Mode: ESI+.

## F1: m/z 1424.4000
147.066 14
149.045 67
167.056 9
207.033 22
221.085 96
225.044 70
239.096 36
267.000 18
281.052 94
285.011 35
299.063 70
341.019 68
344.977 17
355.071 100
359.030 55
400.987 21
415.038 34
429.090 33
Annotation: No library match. No formula scored well. Low-mass fragments fit 149.045 C5H9O5+, 147.066 C6H11O4+. Retention time: 1596 s.

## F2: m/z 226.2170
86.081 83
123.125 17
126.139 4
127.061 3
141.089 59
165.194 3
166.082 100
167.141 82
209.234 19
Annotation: Best ion formula, uncertain: C14H28NO+. A better scan would help confirm this. Retention time: 1603 s.

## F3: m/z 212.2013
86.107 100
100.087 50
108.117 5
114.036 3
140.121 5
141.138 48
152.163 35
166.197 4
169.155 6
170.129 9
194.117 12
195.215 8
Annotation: The ion is C13H26NO+. A better scan would help confirm this. Retention time: 1606 s.

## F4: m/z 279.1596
149.024 100 C8H5O3+ (loss of C8H18O)
Annotation: [M+H]+ of C16H22O4; a weak lead is Dibutyl phthalate, CCCCOC(=O)c1ccccc1C(=O)OCCCC or something close to it. Likely class: Benzene and substituted derivatives. (p = 0.53). Retention time: 1612 s.
Ranked candidates for C16H22O4 [M+H]+: Dibutyl phthalate, CCCCOC(=O)c1ccccc1C(=O)OCCCC 37%; Octyl hydrogen phthalate, CCCCCCCCOC(=O)c1ccccc1C(=O)O 6%; Diisobutyl phthalate, CC(C)COC(=O)c1ccccc1C(=O)OCC(C)C 5%; other 52%

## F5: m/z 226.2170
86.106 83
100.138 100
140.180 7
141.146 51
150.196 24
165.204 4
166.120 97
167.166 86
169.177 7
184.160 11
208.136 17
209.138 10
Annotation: Best ion formula, uncertain: C14H28NO+. A better scan would help confirm this. Retention time: 1616 s.

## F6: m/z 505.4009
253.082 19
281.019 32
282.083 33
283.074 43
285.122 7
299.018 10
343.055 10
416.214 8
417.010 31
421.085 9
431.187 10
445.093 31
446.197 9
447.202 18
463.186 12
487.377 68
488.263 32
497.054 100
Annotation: Best ion formula, uncertain: C30H53N2O4+. A better scan would help confirm this. Much of the strong signal is not assigned to this ion. Retention time: 1619 s.

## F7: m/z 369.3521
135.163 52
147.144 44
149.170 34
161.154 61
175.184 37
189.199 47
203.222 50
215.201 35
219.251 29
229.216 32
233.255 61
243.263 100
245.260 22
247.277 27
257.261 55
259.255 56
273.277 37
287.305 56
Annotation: Best ion formula, uncertain: C27H45+. A better scan would help confirm this. Much of the strong signal is not assigned to this ion. Retention time: 1652 s.

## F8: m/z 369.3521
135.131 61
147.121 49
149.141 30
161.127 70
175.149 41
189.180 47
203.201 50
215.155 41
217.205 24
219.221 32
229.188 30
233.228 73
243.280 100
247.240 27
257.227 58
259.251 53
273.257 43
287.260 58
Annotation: Best ion formula, uncertain: C27H45+. A better scan would help confirm this. Much of the strong signal is not assigned to this ion. Retention time: 1663 s.

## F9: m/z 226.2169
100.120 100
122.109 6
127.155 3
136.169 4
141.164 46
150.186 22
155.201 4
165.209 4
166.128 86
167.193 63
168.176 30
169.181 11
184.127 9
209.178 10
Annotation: Best ion formula, uncertain: C14H28NO+. A better scan would help confirm this. Retention time: 1670 s.

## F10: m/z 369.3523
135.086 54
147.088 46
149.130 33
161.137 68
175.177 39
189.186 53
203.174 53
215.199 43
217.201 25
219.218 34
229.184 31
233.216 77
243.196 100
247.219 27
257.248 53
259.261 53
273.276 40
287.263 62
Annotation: Best ion formula, uncertain: C27H45+. A better scan would help confirm this. Much of the strong signal is not assigned to this ion. Retention time: 1672 s.

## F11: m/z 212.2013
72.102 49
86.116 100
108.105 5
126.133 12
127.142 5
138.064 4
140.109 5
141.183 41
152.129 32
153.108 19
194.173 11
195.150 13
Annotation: Best ion formula, uncertain: C13H26NO+. Retention time: 1673 s.

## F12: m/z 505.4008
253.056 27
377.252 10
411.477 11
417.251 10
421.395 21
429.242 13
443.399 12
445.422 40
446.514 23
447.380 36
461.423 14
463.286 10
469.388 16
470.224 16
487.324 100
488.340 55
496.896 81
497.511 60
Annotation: Best ion formula, uncertain: C30H53N2O4+. A better scan would help confirm this. Retention time: 1673 s.

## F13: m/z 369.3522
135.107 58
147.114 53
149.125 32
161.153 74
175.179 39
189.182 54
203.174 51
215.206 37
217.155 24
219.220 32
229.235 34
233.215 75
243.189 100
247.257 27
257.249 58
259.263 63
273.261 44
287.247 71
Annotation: Best ion formula, uncertain: C27H45+. A better scan would help confirm this. Much of the strong signal is not assigned to this ion. Retention time: 1682 s.

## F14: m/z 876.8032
575.516 11
577.507 100 C36H67NO4+•
579.532 11
603.562 58 C39H73NO3+•
605.611 5
859.803 15 C55H105NO5+•
Annotation: Best ion formula, uncertain: C55H106NO6+. (p = 0.80). Retention time: 1687 s.

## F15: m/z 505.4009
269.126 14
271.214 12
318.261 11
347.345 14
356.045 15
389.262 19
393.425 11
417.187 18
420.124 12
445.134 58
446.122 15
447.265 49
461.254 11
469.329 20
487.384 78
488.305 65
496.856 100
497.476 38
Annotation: Best ion formula, uncertain: C30H53N2O4+. A better scan would help confirm this. Retention time: 1687 s.

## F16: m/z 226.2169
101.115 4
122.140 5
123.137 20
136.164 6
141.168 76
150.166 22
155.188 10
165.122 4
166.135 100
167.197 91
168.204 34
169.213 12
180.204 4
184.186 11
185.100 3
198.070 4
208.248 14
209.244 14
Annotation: Best ion formula, uncertain: C14H28NO+. Retention time: 1691 s.

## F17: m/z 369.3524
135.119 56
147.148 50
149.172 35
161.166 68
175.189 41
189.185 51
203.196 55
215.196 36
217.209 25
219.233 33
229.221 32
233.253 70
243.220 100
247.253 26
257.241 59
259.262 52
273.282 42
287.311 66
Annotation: The ion is C27H45+. A better scan would help confirm this. Much of the strong signal is not assigned to this ion. Retention time: 1693 s.

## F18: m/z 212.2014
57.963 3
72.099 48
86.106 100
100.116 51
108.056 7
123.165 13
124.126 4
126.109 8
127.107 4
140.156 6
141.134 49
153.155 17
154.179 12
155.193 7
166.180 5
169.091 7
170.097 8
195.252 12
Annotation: Best ion formula, uncertain: C13H26NO+. A better scan would help confirm this. Retention time: 1695 s.

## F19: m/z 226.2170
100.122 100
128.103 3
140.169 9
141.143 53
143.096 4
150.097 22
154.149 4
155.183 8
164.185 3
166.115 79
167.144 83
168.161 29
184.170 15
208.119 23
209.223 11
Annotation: Best ion formula, uncertain: C14H28NO+. A better scan would help confirm this. Retention time: 1699 s.

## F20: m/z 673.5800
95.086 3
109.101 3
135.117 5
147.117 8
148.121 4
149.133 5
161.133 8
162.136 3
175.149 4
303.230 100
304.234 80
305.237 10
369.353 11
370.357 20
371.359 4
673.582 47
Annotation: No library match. No formula scored well. Low-mass fragments fit 161.133 C12H17+, 149.133 C11H17+, 147.117 C11H15+. Retention time: 1701 s.

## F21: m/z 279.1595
149.024 100 C8H5O3+ (loss of C8H18O)
Annotation: Ion C16H23O4+, likely [M+H]+ of C16H22O4; structure open. Likely class: Benzene and substituted derivatives. (p = 0.84). Retention time: 1705 s.
Ranked candidates for C16H22O4 [M+H]+: Dibutyl phthalate, CCCCOC(=O)c1ccccc1C(=O)OCCCC 34%; Diisobutyl phthalate, CC(C)COC(=O)c1ccccc1C(=O)OCC(C)C 7%; Octyl hydrogen phthalate, CCCCCCCCOC(=O)c1ccccc1C(=O)O 6%; other 53%

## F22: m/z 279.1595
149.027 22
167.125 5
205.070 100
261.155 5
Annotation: Best ion formula, uncertain: C16H23O4+. Much of the strong signal is not assigned to this ion. Retention time: 1706 s.

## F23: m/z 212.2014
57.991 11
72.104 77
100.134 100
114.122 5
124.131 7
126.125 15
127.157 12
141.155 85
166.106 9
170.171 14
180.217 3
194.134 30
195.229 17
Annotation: Best ion formula, uncertain: C13H26NO+. Retention time: 1715 s.

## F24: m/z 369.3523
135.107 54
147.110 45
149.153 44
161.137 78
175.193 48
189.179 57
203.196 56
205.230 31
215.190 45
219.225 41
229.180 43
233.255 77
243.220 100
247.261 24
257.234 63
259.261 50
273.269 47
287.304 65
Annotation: Best ion formula, uncertain: C27H45+. A better scan would help confirm this. Much of the strong signal is not assigned to this ion. Retention time: 1716 s.

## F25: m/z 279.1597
149.024 100 C8H5O3+ (loss of C8H18O)
Annotation: Ion C16H23O4+, likely [M+H]+ of C16H22O4; structure open. Likely class: Benzene and substituted derivatives. (p = 0.87). Retention time: 1717 s.
Ranked candidates for C16H22O4 [M+H]+: Dibutyl phthalate, CCCCOC(=O)c1ccccc1C(=O)OCCCC 34%; Diisobutyl phthalate, CC(C)COC(=O)c1ccccc1C(=O)OCC(C)C 8%; Octyl hydrogen phthalate, CCCCCCCCOC(=O)c1ccccc1C(=O)O 6%; 2-Methyl butyl propyl phthalate, CCCOC(=O)c1ccccc1C(=O)OCC(C)CC 3%; other 49%

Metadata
Mass spectrometer: LTQ Velos ETD
Preparation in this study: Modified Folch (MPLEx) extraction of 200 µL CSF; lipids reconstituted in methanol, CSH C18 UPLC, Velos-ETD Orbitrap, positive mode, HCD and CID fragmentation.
Run type: pooled QC
Method: lipidomics LC-MS/MS positive mode
Study: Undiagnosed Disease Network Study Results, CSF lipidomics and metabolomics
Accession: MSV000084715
